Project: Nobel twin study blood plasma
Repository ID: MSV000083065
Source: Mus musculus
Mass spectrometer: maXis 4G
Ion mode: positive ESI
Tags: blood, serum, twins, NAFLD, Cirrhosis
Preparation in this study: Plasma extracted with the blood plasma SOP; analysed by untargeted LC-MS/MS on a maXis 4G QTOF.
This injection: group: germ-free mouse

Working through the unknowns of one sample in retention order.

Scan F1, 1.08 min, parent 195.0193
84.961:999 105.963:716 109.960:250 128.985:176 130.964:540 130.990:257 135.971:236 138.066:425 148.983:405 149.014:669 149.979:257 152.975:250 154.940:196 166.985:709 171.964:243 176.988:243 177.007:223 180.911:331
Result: Likely inorganic or metal-containing ion.

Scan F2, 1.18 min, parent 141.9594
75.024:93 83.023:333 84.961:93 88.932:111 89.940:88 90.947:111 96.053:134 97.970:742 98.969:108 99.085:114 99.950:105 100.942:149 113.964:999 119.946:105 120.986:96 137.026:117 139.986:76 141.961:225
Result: Likely inorganic or metal-containing ion.

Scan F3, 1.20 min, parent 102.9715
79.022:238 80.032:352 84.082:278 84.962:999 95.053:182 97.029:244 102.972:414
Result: Neutral losses: H2O to 84.962. No confident formula. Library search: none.

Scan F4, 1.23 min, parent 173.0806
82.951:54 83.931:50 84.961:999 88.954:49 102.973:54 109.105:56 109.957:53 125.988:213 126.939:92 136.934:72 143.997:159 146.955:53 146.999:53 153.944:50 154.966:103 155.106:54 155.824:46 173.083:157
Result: Best ion formula, uncertain: C8H13O4+. May be an in-source fragment. Some main peaks are unassigned, so the spectrum may be mixed.

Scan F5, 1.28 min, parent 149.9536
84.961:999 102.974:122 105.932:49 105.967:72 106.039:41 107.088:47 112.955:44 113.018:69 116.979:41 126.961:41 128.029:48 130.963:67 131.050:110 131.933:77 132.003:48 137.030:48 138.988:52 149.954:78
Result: Likely inorganic or metal-containing ion.

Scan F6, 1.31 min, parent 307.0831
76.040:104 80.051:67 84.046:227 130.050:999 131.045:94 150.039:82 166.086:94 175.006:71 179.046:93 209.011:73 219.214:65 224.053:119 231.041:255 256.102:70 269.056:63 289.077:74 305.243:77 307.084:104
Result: No confident formula. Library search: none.

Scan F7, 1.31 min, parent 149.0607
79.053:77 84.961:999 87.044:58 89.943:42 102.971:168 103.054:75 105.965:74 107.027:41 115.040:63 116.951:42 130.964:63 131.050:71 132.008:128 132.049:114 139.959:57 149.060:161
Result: Best ion formula, uncertain: C9H9O2+. A better scan would help confirm this. Some main peaks are unassigned, so the spectrum may be mixed.

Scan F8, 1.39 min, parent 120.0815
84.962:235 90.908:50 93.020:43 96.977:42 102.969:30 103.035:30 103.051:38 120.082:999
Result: Composition C8H10N+; not identified further. A better scan would help confirm this.

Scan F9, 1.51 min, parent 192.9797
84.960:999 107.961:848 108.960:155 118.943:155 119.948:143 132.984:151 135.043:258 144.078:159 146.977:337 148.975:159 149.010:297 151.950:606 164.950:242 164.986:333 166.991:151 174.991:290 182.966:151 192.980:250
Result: Likely inorganic or metal-containing ion.

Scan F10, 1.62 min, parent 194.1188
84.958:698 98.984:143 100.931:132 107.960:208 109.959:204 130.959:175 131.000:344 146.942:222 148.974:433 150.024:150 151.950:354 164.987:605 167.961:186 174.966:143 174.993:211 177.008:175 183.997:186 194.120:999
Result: Best ion formula, uncertain: C11H16NO2+. A better scan would help confirm this. Some main peaks are unassigned, so the spectrum may be mixed.

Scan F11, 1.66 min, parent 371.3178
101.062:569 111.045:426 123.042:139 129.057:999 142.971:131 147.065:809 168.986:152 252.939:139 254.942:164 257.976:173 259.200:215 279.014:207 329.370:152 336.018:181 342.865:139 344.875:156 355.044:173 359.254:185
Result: Best ion formula, uncertain: C22H43O4+. A better scan would help confirm this. Some main peaks are unassigned, so the spectrum may be mixed.

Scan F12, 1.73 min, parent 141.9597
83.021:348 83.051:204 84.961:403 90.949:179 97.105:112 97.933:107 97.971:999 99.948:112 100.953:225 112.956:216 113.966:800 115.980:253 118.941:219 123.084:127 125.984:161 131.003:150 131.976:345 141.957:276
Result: Likely inorganic or metal-containing ion.

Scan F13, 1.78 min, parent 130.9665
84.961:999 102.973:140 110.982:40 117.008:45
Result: Neutral losses: CO to 102.973, CH2O2 to 84.961. No confident formula. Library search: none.

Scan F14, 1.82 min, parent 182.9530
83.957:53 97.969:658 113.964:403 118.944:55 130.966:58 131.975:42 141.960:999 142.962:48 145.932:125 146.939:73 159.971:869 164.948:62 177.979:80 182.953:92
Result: Likely inorganic or metal-containing ion.

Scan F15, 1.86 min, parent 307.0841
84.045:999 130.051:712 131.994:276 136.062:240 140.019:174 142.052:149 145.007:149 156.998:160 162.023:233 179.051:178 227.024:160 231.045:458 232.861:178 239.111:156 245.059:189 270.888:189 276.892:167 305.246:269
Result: No confident formula. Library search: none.

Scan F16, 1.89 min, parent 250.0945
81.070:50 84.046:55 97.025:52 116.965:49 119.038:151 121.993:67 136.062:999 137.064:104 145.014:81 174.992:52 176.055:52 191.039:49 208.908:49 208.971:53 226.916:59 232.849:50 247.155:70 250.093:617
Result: No confident formula. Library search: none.

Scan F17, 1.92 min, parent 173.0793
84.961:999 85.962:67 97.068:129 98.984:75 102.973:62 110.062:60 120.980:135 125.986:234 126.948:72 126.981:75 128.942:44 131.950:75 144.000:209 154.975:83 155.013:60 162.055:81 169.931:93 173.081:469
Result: Likely inorganic or metal-containing ion.

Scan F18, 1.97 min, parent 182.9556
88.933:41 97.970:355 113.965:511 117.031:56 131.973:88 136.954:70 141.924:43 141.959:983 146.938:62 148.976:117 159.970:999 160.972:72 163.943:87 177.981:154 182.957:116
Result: Likely inorganic or metal-containing ion.

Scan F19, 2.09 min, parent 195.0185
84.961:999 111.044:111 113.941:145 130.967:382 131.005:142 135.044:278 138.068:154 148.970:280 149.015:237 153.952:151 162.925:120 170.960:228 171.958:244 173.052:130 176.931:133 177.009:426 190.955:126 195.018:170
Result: Likely inorganic or metal-containing ion.

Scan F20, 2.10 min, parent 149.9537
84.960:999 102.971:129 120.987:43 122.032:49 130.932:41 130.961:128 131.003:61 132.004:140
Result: Likely inorganic or metal-containing ion.

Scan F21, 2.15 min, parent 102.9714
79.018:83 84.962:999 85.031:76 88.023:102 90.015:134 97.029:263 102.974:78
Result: Neutral losses: H2O to 84.962. No confident formula. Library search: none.

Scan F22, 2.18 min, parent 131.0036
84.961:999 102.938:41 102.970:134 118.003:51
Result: Likely inorganic or metal-containing ion.

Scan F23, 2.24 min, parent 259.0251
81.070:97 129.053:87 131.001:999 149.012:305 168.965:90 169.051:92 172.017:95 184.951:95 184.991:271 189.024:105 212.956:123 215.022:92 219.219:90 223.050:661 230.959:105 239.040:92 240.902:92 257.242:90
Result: Neutral losses: HCl to 223.050. No confident formula. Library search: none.

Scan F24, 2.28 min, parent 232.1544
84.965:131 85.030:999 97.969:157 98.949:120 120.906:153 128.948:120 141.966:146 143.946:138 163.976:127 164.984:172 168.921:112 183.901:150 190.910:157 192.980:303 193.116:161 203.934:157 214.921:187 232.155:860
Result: Best ion formula, uncertain: C11H22NO4+. Some main peaks are unassigned, so the spectrum may be mixed.

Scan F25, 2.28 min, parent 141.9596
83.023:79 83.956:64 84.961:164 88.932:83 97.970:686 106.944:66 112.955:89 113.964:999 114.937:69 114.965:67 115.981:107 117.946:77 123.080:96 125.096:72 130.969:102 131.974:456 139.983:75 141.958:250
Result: Likely inorganic or metal-containing ion.
